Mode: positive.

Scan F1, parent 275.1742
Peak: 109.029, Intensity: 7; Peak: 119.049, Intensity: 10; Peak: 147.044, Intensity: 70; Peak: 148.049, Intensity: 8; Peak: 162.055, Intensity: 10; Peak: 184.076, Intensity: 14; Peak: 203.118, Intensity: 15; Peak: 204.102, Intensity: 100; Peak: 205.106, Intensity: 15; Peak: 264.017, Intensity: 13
Fragments with one fitting formula: 109.029 C6H5O2+. Candidate ion formulas, none certain: C16H23N2O2+ 0.21. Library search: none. Elutes at 2.5 min.

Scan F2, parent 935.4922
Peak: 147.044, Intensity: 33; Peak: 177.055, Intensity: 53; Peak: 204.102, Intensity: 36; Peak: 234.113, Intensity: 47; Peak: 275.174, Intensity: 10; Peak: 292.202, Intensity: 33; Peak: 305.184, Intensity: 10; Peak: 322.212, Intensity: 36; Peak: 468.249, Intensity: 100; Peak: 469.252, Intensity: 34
Tentatively COc1cc(C=CC(=O)NCCCCN(CCCN)C(=O)C=Cc2ccc(O)cc2)ccc1O or a related isomer (C26H33N3O5, [2M+H]+). This ion alone may not settle the call. Estimated probability 0.51. Elutes at 2.6 min.
Assigned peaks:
- m/z 147.044 C9H7O2+
- m/z 177.055 C10H9O3+
- m/z 204.102 C12H14NO2+
- m/z 234.113 C13H16NO3+
- m/z 275.174 C16H23N2O2+
- m/z 292.202 C16H26N3O2+
- m/z 322.212 C17H28N3O3+
- m/z 468.249 C26H34N3O5+

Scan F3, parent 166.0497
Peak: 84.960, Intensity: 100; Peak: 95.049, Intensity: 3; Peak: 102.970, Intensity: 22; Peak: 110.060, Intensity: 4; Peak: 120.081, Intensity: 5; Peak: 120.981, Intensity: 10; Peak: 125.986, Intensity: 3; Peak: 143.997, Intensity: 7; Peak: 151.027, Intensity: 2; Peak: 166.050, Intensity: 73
Probably not a sample metabolite as such: calcium adduct ion, CaC2H12N3O3+. Estimated probability 0.59. Elutes at 2.6 min.

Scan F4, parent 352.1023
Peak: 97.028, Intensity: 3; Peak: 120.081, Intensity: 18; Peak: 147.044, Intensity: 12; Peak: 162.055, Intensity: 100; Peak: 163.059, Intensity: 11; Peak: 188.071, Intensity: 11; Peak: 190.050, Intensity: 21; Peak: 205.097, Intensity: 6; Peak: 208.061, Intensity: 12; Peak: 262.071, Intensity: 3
Composition C16H18NO8+; not identified further. This scan alone may not settle the call. Estimated probability 0.93. Elutes at 2.6 min.
Assigned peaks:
- m/z 120.081 C8H10N+
- m/z 147.044 C9H7O2+
- m/z 162.055 C9H8NO2+ (C7H10O6 lost)
- m/z 188.071 C11H10NO2+ (C5H8O6 lost)
- m/z 190.050 C10H8NO3+ (C6H10O5 lost)
- m/z 208.061 C10H10NO4+ (C6H8O4 lost)

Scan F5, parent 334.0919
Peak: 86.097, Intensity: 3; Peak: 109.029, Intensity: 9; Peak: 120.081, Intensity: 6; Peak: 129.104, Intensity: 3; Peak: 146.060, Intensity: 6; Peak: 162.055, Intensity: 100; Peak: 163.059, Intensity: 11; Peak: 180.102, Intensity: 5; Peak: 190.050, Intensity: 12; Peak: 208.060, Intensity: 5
Tentative composition C16H16NO7+. Estimated probability 0.64. Elutes at 2.6 min.
Assigned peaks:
- m/z 109.029 C6H5O2+
- m/z 120.081 C8H10N+
- m/z 146.060 C9H8NO+ (C7H8O6 lost)
- m/z 162.055 C9H8NO2+ (C7H8O5 lost)
- m/z 190.050 C10H8NO3+ (C6H8O4 lost)
- m/z 208.060 C10H10NO4+ (C6H6O3 lost)

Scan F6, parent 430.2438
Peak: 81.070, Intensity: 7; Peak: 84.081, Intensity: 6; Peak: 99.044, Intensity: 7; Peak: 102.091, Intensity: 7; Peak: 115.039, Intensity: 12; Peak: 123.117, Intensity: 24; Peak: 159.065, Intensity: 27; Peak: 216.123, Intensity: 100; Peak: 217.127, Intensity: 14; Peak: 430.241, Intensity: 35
Likely COC(=O)CCC(=O)OCCN1C(C)(C)CC(OC(=O)CCC(=O)OC)CC1(C)C (C21H35NO8, [M+H]+). Class: Carboxylic acids and derivatives. Estimated probability 0.77. Elutes at 2.6 min.
Candidates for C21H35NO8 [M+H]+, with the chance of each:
- 77% COC(=O)CCC(=O)OCCN1C(C)(C)CC(OC(=O)CCC(=O)OC)CC1(C)C
- 23% other
Assigned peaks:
- m/z 81.070 C6H9+
- m/z 84.081 C5H10N+ tetrahydropyridinium (piperidine type)
- m/z 99.044 C5H7O2+
- m/z 102.091 C5H12NO+
- m/z 115.039 C5H7O3+ (*C(=O)CCC(=O)OC)
- m/z 123.117 C9H15+
- m/z 159.065 C7H11O4+ (*CCOC(=O)CCC(=O)OC)
- m/z 216.123 C10H18NO4+
- m/z 430.241 C21H36NO8+ precursor

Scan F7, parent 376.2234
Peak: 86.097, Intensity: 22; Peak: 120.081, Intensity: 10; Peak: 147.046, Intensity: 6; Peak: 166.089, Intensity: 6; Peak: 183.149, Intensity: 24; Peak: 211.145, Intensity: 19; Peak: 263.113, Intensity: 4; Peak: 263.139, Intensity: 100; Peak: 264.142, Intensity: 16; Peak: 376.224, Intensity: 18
Likely formula C20H29N3O4 ([M+H]+, ion C20H30N3O4+). Estimated probability 0.70. Elutes at 2.6 min.
Assigned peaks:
- m/z 86.097 C5H12N+
- m/z 120.081 C8H10N+
- m/z 183.149 C10H19N2O+ (C10H11NO3 lost)
- m/z 211.145 C11H19N2O2+ (C9H11NO2 lost)
- m/z 263.139 C14H19N2O3+ (C6H11NO lost)
- m/z 376.224 C20H30N3O4+ precursor

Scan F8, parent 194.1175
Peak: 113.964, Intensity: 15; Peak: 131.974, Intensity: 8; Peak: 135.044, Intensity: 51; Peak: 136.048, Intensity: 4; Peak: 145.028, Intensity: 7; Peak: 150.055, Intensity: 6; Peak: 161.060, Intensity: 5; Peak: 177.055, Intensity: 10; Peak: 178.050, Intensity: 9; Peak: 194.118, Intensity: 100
Likely formula C11H15NO2 ([M+H]+, ion C11H16NO2+). Estimated probability 0.71. Elutes at 2.6 min.
Assigned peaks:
- m/z 135.044 C8H7O2+ (C3H9N lost)
- m/z 150.055 C8H8NO2+ (C3H8 lost)
- m/z 194.118 C11H16NO2+ precursor

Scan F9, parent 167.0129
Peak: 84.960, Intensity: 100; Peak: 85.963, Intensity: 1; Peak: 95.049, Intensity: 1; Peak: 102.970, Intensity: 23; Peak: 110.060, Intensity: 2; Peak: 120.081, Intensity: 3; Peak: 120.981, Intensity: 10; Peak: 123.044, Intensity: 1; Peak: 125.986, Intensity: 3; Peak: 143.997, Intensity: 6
Probably not a sample metabolite as such: calcium adduct ion, CaC5H7N2O2+. Estimated probability 0.89. Elutes at 2.6 min.

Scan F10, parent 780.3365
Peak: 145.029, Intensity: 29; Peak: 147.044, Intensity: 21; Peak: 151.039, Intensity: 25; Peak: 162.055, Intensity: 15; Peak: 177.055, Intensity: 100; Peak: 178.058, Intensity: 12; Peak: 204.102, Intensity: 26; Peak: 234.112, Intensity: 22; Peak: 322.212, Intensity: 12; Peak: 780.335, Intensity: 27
Tentative composition C40H50N3O13+. Estimated probability 0.52. Elutes at 2.6 min.
Assigned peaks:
- m/z 145.029 C9H5O2+
- m/z 147.044 C9H7O2+
- m/z 151.039 C8H7O3+
- m/z 162.055 C9H8NO2+
- m/z 177.055 C10H9O3+
- m/z 204.102 C12H14NO2+
- m/z 234.112 C13H16NO3+
- m/z 322.212 C17H28N3O3+
- m/z 780.335 C40H50N3O13+ precursor

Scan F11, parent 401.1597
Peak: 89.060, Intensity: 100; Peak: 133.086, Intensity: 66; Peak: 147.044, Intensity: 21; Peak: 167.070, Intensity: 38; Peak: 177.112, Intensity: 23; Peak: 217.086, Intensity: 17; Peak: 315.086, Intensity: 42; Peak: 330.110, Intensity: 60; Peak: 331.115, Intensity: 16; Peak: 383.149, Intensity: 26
Probably not a sample metabolite as such: calcium adduct ion, CaC16H29N2O7+. Estimated probability 0.58. Elutes at 2.7 min.

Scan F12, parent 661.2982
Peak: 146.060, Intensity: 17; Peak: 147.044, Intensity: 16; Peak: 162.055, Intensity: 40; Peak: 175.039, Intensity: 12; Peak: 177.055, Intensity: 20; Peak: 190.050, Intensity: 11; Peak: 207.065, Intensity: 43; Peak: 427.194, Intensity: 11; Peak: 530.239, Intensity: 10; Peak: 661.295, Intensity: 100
Formula: undetermined. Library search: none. Elutes at 2.7 min.

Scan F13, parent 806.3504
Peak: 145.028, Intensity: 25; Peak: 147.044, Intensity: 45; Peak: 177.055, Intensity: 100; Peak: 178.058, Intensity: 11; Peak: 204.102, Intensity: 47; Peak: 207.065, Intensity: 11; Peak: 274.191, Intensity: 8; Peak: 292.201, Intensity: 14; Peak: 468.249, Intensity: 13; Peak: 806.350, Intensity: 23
Likely formula C42H51N3O13 ([M+H]+, ion C42H52N3O13+). This scan alone may not settle the call. Estimated probability 0.85. Elutes at 2.7 min.
Assigned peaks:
- m/z 145.028 C9H5O2+
- m/z 147.044 C9H7O2+
- m/z 177.055 C10H9O3+
- m/z 204.102 C12H14NO2+
- m/z 207.065 C11H11O4+
- m/z 274.191 C16H24N3O+
- m/z 292.201 C16H26N3O2+
- m/z 468.249 C26H34N3O5+
- m/z 806.350 C42H52N3O13+ precursor

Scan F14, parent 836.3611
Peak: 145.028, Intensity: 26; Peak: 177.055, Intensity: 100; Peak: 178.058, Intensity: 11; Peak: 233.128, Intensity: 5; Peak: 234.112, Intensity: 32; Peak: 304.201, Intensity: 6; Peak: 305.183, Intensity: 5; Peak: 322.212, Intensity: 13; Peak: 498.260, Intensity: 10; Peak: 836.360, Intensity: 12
Likely formula C43H53N3O14 ([M+H]+, ion C43H54N3O14+). Estimated probability 0.81. Elutes at 2.7 min.
Assigned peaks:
- m/z 145.028 C9H5O2+
- m/z 177.055 C10H9O3+
- m/z 233.128 C13H17N2O2+
- m/z 234.112 C13H16NO3+
- m/z 304.201 C17H26N3O2+
- m/z 322.212 C17H28N3O3+
- m/z 498.260 C27H36N3O6+
- m/z 836.360 C43H54N3O14+ precursor

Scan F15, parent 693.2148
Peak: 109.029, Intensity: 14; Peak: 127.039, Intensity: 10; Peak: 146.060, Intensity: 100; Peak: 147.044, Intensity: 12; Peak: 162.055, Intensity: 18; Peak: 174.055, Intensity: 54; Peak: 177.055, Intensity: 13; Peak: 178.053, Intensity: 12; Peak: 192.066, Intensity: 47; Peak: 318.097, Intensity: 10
Fragments with one fitting formula: 127.039 C6H7O3+. Candidate ion formulas, none certain: C31H37N2O16+ 0.13. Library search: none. Elutes at 2.8 min.

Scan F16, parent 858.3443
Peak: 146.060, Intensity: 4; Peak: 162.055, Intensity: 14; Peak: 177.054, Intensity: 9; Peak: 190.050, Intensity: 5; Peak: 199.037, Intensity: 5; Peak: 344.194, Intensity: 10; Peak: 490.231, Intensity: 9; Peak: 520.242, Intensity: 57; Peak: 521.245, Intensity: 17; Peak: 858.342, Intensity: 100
Likely formula C43H53N3O14 ([M+Na]+, ion C43H53N3NaO14+). This ion alone may not settle the call. Estimated probability 0.75. Elutes at 2.8 min.
Assigned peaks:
- m/z 146.060 C9H8NO+
- m/z 162.055 C9H8NO2+
- m/z 177.054 C10H9O3+
- m/z 190.050 C10H8NO3+
- m/z 199.037 C10H8NaO3+
- m/z 344.194 C17H27N3NaO3+
- m/z 858.342 C43H53N3NaO14+ precursor

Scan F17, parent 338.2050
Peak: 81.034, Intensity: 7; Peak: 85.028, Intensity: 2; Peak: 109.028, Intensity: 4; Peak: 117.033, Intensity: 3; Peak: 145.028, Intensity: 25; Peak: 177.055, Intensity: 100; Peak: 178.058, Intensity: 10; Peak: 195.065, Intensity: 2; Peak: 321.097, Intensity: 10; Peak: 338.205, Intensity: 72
Likely formula C15H29N3O4 ([M+Na]+, ion C15H29N3NaO4+). This ion alone may not settle the call. Estimated probability 0.89. Elutes at 2.8 min.
Assigned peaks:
- m/z 81.034 C5H5O+
- m/z 145.028 C9H5O2+ (C6H24N3NaO2 lost)
- m/z 177.055 C10H9O3+ (C5H20N3NaO lost)
- m/z 338.205 C15H29N3NaO4+ precursor

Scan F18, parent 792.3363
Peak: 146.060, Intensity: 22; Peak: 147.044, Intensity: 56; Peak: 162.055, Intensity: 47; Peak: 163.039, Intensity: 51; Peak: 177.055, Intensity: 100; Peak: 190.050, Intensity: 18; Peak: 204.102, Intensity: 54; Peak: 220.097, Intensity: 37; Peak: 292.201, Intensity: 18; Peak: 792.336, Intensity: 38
Likely formula C41H49N3O13 ([M+H]+, ion C41H50N3O13+). Estimated probability 0.80. Elutes at 2.8 min.
Assigned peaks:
- m/z 146.060 C9H8NO+
- m/z 147.044 C9H7O2+
- m/z 162.055 C9H8NO2+
- m/z 163.039 C9H7O3+
- m/z 177.055 C10H9O3+
- m/z 190.050 C10H8NO3+
- m/z 204.102 C12H14NO2+
- m/z 220.097 C12H14NO3+
- m/z 292.201 C16H26N3O2+
- m/z 792.336 C41H50N3O13+ precursor

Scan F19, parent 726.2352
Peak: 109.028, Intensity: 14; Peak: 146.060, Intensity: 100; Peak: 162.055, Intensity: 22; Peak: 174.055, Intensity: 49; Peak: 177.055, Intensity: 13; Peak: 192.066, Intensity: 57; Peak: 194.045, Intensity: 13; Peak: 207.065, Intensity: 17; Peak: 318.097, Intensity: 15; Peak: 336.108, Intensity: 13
Candidate ion formulas, none certain: C43H36NO10+ 0.17. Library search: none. Elutes at 2.8 min.

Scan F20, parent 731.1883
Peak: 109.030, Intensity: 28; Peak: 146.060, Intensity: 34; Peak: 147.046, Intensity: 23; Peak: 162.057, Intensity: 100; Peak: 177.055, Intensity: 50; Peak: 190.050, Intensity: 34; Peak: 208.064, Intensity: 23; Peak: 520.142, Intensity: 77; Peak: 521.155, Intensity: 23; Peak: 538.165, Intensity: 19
Formula: undetermined. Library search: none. Elutes at 2.8 min.

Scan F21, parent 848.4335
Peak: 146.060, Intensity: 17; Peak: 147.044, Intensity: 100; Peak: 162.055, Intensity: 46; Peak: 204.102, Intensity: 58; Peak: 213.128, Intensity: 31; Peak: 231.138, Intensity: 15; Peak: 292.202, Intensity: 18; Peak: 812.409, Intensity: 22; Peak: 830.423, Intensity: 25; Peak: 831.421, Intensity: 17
Mass differences fit H2O to 830.423, 2 H2O to 812.409. Formula: undetermined. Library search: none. Elutes at 2.8 min.

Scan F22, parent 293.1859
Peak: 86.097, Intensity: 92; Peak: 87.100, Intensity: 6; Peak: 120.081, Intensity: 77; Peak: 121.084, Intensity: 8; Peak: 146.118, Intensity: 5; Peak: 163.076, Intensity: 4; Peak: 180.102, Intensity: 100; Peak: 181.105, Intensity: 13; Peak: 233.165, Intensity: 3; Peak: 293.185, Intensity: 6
Likely COC(=O)C(Cc1ccccc1)NC(=O)C(N)CC(C)C or a close isomer (C16H24N2O3, [M+H]+). Class: Carboxylic acids and derivatives. Estimated probability 0.70. Elutes at 2.8 min.
Candidates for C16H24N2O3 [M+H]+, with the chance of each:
- 70% COC(=O)C(Cc1ccccc1)NC(=O)C(N)CC(C)C
- 30% other
Assigned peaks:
- m/z 86.097 C5H12N+
- m/z 120.081 C8H10N+ (C8H15NO3 lost)
- m/z 146.118 C7H16NO2+ (C9H9NO lost)
- m/z 180.102 C10H14NO2+ (C6H11NO lost)
- m/z 293.185 C16H25N2O3+ precursor

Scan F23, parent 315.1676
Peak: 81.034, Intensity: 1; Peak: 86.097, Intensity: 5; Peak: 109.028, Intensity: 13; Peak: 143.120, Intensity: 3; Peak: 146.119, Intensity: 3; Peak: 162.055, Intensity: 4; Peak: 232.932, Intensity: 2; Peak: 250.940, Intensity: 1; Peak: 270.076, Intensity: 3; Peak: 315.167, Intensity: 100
Likely formula C16H24N2O3 ([M+Na]+, ion C16H24N2NaO3+). Class: Carboxylic acids and derivatives. This ion alone may not settle the call. Estimated probability 0.90. Elutes at 2.8 min.
Assigned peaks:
- m/z 81.034 C5H5O+
- m/z 86.097 C5H12N+
- m/z 109.028 C6H5O2+
- m/z 162.055 C9H8NO2+ (C7H16NNaO lost)
- m/z 315.167 C16H24N2NaO3+ precursor

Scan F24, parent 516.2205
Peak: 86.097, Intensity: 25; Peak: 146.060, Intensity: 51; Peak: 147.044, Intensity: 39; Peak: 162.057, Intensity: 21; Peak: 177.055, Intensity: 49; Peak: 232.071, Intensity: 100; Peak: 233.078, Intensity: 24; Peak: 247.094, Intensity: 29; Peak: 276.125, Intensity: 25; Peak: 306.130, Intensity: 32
Likely COc1cc(C(NCCO)C(CO)Oc2c(OC)cc(C=CCO)cc2OC)cc(OC)c1OC (C25H35NO9, [M+Na]+). Estimated probability 0.72. Elutes at 2.8 min.
Candidates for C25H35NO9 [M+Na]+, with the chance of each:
- 72% COc1cc(C(NCCO)C(CO)Oc2c(OC)cc(C=CCO)cc2OC)cc(OC)c1OC
- 28% other
Assigned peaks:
- m/z 86.097 C5H12N+
- m/z 146.060 C9H8NO+
- m/z 147.044 C9H7O2+
- m/z 177.055 C10H9O3+
- m/z 232.071 C11H13NaO4+•
- m/z 233.078 C11H14NaO4+
- m/z 247.094 C12H16NaO4+
- m/z 306.130 C14H21NNaO5+

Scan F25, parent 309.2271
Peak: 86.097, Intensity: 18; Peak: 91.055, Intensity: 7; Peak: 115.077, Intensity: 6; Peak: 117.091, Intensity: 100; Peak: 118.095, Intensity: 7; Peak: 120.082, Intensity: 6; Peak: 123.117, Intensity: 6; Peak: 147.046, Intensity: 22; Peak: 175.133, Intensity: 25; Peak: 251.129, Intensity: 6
Fragments with one fitting formula: 91.055 C7H7+, 86.097 C5H12N+. Formula: undetermined. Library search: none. Elutes at 2.8 min.

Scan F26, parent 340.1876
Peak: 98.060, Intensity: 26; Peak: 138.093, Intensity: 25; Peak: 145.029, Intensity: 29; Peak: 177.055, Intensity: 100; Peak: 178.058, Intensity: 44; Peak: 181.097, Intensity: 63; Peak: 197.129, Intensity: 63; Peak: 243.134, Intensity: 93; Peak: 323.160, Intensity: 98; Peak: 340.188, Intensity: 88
Mass differences fit NH3 to 323.160. Candidate ion formulas, none certain: C16H26N3O5+ 0.77. Top candidate: [M+H]+ of C16H25N3O5. If C16H26N3O5+: assigned ions: 323.160 C16H23N2O5+, 243.134 C11H19N2O4+, 197.129 C10H17N2O2+, 181.097 C9H13N2O2+, 177.055 C10H9O3+, 145.029 C9H5O2+, 98.060 C5H8NO+. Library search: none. Elutes at 2.8 min.

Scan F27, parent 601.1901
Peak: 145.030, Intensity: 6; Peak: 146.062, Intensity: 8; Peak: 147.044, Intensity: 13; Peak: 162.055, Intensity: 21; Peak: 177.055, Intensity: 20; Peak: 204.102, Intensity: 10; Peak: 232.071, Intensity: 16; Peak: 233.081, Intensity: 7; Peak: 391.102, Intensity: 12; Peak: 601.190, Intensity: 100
Likely formula C28H34O13 ([M+Na]+, ion C28H34NaO13+). Estimated probability 0.90. Elutes at 2.8 min.
Candidates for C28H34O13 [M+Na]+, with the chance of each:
- 21% COc1cc(C=CC(=O)OCC2OC(Oc3c(OC)cc(C=CCO)cc3OC)C(O)C(O)C2O)cc(OC)c1O (in silico)
- 79% other
Assigned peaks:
- m/z 147.044 C9H7O2+
- m/z 177.055 C10H9O3+
- m/z 232.071 C11H13NaO4+•
- m/z 233.081 C13H13O4+
- m/z 601.190 C28H34NaO13+ precursor

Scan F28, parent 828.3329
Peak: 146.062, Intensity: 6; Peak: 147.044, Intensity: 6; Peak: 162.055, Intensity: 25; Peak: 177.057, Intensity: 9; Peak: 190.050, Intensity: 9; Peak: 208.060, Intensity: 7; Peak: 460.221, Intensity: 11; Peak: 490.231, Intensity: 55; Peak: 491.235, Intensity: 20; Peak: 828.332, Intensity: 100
Likely formula C42H51N3O13 ([M+Na]+, ion C42H51N3NaO13+). This ion alone may not settle the call. Estimated probability 0.81. Elutes at 2.8 min.
Assigned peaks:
- m/z 147.044 C9H7O2+
- m/z 162.055 C9H8NO2+
- m/z 177.057 C13H7N+•
- m/z 190.050 C10H8NO3+
- m/z 208.060 C10H10NO4+
- m/z 828.332 C42H51N3NaO13+ precursor

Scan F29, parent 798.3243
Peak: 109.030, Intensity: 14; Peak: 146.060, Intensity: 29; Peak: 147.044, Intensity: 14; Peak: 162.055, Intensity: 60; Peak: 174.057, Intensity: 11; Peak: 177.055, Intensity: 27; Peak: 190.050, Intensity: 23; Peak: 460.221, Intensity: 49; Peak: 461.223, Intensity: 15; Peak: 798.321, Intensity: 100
Likely formula C41H49N3O12 ([M+Na]+, ion C41H49N3NaO12+). This ion alone may not settle the call. Estimated probability 0.87. Elutes at 2.8 min.
Assigned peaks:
- m/z 146.060 C9H8NO+
- m/z 147.044 C9H7O2+
- m/z 162.055 C9H8NO2+
- m/z 177.055 C10H9O3+
- m/z 190.050 C10H8NO3+
- m/z 798.321 C41H49N3NaO12+ precursor

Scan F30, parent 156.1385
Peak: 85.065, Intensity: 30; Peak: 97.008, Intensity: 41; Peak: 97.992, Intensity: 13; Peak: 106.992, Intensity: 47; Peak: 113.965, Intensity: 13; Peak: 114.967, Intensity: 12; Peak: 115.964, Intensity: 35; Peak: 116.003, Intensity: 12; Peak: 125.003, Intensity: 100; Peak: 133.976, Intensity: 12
Tentative composition C9H18NO+. May be an in-source fragment. Much of the strong signal is not assigned to this ion. Elutes at 2.9 min.

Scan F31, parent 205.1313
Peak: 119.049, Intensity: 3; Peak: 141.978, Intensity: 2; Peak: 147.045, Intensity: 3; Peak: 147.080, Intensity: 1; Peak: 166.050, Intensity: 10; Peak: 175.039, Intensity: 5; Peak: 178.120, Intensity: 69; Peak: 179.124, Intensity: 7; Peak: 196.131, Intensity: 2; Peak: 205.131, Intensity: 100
Tentative composition C10H18N2NaO+. Estimated probability 0.64. Elutes at 2.9 min.
Assigned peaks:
- m/z 178.120 C9H17NNaO+ (HCN lost)
- m/z 205.131 C10H18N2NaO+ precursor

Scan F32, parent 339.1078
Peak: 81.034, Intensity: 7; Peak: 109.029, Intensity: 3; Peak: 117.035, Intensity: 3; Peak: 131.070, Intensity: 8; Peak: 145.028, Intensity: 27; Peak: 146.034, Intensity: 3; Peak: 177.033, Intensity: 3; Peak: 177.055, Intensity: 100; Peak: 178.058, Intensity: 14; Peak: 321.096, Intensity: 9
Tentatively HY-N2723, COc1cc(C=CC(=O)OCC2OC(O)C(O)C(O)C2O)ccc1O or a related isomer (C16H20O9, [M+H-H2O]+). Class: Cinnamic acids and derivatives. Estimated probability 0.51. Elutes at 2.9 min.
Candidates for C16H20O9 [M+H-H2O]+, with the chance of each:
- 19% HY-N2723, COc1cc(C=CC(=O)OCC2OC(O)C(O)C(O)C2O)ccc1O
- 14% Feruloyl Hexoside, COc1cc(C=CC(=O)OC2OC(CO)C(O)C(O)C2O)ccc1O
- 67% other
Assigned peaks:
- m/z 81.034 C5H5O+
- m/z 131.070 C6H11O3+
- m/z 145.028 C9H5O2+ (C7H14O6 lost)
- m/z 177.055 C10H9O3+ (C6H10O5 lost)
- m/z 321.096 C16H17O7+ (H2O lost)

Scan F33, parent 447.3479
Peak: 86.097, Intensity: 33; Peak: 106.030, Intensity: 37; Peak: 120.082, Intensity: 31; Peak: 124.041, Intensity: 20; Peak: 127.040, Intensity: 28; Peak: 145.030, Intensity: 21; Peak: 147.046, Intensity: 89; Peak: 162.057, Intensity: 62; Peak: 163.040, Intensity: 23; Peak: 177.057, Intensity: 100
Fragments with one fitting formula: 127.040 C6H7O3+, 86.097 C5H12N+. Formula: undetermined. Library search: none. Elutes at 2.9 min.

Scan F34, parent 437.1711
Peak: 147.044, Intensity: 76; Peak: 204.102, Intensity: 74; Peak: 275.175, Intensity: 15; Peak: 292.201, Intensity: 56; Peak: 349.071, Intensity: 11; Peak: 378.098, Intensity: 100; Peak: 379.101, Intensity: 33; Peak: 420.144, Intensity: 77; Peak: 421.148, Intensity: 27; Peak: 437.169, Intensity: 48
Mass differences fit NH3 to 420.144, C3H9N to 378.098. Candidate ion formulas, none certain: C19H30N2NaO6S+ 0.17. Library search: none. Elutes at 2.9 min.

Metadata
Source: Zea mays
Instrument: Q-Exactive
Preparation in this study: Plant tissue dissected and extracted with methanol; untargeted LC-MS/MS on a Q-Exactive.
Extract: methanol
Material: corn plant tissue
Treatment: untreated control
Title: Corn-Bacillus Interaction V
Tags: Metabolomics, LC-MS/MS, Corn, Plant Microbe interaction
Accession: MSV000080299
